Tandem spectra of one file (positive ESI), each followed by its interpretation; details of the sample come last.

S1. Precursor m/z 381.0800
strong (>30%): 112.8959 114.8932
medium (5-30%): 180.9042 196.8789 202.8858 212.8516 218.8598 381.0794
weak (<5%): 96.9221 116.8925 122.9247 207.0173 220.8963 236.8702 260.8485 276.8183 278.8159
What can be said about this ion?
Reads as inorganic or metal-containing ion. Elutes at 18 s.

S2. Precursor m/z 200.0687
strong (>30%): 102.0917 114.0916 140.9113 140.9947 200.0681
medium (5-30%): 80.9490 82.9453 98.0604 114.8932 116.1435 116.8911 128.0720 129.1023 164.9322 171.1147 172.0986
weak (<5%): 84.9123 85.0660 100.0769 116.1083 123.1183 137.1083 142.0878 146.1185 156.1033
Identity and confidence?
[M+K]+ of C7H15NO3, probably Carnitine, C[N+](C)(C)CC(O)CC(=O)O. Likely class: Organonitrogen compounds. Another ion of the same compound would help confirm this. Elutes at 19 s.
Fragment ions: m/z 85.0660 C5H9O+ | m/z 98.0604 C5H8NO+ | m/z 100.0769 C5H10NO+ loss of C2H5KO2 | m/z 102.0917 C5H12NO+ loss of C2H3KO2 | m/z 114.0916 C6H12NO+ loss of CH3KO2 | m/z 128.0720 C6H10NO2+ loss of CH5KO | m/z 140.9947 C4H6KO3+ loss of C3H9N | m/z 200.0681 C7H15KNO3+ precursor

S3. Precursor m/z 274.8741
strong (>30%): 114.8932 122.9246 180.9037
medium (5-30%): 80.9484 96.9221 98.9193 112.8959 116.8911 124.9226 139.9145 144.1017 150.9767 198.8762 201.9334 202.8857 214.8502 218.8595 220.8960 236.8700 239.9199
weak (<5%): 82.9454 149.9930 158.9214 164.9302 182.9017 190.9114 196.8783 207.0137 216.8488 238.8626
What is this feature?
Reads as inorganic or metal-containing ion. Elutes at 20 s.

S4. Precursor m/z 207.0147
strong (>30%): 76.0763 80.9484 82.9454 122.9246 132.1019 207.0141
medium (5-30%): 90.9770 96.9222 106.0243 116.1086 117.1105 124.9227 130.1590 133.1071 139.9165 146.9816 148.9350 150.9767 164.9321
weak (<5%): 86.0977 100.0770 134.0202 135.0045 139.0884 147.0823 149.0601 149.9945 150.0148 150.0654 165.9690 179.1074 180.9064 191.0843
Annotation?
Formula: undetermined. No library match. Elutes at 20 s.

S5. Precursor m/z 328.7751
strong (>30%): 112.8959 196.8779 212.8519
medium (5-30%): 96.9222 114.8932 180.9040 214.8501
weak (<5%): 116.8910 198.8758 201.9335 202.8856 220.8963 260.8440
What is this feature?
Reads as inorganic or metal-containing ion. Elutes at 20 s.

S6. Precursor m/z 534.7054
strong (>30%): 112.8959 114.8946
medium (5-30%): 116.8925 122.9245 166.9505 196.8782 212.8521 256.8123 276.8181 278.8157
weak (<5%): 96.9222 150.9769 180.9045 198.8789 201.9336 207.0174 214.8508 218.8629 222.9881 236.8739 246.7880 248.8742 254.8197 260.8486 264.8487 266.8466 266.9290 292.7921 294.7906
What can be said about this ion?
Reads as inorganic or metal-containing ion. Elutes at 21 s.

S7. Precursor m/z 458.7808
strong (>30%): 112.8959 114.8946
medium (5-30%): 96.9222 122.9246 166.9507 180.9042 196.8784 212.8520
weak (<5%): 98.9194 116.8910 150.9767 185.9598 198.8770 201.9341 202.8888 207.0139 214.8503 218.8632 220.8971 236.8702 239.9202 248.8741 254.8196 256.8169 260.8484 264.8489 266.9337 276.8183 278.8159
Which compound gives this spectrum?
Reads as inorganic or metal-containing ion. Elutes at 21 s.

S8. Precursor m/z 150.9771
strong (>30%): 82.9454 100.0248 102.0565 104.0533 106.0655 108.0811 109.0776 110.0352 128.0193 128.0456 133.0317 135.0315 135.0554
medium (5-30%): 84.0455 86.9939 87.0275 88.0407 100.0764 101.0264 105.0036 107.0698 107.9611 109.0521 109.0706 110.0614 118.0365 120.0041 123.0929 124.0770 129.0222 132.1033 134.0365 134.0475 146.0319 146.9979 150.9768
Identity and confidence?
Formula: undetermined. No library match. Elutes at 22 s.

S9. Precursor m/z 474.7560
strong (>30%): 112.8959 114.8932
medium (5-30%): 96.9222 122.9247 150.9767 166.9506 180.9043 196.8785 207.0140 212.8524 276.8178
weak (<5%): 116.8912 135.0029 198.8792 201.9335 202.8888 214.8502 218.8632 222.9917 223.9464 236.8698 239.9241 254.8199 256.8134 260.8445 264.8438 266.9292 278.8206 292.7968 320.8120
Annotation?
Reads as inorganic or metal-containing ion. Elutes at 22 s.

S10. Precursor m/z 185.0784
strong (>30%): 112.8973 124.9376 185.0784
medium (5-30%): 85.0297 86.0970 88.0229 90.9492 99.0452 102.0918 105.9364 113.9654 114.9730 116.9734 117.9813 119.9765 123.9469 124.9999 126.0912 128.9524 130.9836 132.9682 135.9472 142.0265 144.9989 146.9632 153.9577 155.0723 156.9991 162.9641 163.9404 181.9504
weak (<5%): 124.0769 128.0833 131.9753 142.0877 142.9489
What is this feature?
Formula: undetermined. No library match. Elutes at 31 s.

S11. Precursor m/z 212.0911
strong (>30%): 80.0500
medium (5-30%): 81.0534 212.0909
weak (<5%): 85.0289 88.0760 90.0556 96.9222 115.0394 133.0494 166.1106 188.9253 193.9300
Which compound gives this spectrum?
Likely formula C10H14NO4 ([M]+, ion C10H14NO4+). Likely class: Organooxygen compounds. Elutes at 32 s.
Structure candidates for C10H14NO4 [M]+, most likely first: 2-(hydroxymethyl)-5-pyridin-1-ium-1-yloxolane-3,4-diol, OCC1OC([n+]2ccccc2)C(O)C1O 0.47 | not listed 0.53
Fragment ions: m/z 80.0500 C5H6N+ | m/z 212.0909 C10H14NO4+ precursor

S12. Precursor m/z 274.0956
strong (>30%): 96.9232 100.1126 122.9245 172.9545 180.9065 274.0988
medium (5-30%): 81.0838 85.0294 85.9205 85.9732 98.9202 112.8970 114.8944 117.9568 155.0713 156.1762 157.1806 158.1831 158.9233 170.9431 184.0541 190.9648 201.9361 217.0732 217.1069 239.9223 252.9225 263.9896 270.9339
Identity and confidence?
Small ions: 100.1126 C6H14N+, 85.0294 C4H5O2+. Formula: undetermined. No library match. Elutes at 32 s.

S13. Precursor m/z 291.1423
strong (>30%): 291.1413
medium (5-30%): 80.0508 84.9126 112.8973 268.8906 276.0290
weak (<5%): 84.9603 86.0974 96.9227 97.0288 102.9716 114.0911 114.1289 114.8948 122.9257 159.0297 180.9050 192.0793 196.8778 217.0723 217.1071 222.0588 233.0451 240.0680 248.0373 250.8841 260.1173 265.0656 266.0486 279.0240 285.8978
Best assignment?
Small ions: 114.1289 C7H16N+, 86.0974 C5H12N+. Formula: undetermined. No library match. Elutes at 38 s.

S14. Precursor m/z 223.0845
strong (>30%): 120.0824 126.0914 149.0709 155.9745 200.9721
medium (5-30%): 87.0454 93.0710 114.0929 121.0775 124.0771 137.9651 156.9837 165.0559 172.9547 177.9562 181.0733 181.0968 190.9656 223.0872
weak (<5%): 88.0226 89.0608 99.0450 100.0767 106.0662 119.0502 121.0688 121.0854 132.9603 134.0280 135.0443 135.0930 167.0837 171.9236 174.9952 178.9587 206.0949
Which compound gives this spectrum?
Small ions: 124.0771 C7H10NO+, 93.0710 C7H9+, 87.0454 C4H7O2+. Formula: undetermined. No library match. Elutes at 40 s.

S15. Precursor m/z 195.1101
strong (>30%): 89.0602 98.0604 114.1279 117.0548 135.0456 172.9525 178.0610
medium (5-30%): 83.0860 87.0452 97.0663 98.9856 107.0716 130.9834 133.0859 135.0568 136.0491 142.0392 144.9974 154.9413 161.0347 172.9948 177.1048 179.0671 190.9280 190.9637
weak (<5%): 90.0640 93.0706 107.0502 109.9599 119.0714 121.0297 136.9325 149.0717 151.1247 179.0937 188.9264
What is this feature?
Possibly a dimer of the ion at 98.0604. Small ions: 114.1279 C7H16N+, 89.0602 C4H9O2+, 87.0452 C4H7O2+, 83.0860 C6H11+. Commonly read as 89.0602 (polyethylene glycol unit), though other structures fit. Formula: undetermined. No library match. Elutes at 42 s.

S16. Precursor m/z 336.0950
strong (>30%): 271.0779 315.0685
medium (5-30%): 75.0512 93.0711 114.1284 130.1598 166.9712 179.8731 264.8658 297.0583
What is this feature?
Small ions: 130.1598 C8H20N+, 114.1284 C7H16N+, 93.0711 C7H9+. Formula: undetermined. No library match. Elutes at 90 s.

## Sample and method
Species: Homo sapiens
Acquired on: Q Exactive
Study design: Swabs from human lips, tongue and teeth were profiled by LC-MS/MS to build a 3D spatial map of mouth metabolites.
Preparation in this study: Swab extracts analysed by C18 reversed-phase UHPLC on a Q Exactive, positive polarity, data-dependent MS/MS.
Material: mouth swab
Method: C18 RP-UHPLC, Q Exactive, positive mode
Title: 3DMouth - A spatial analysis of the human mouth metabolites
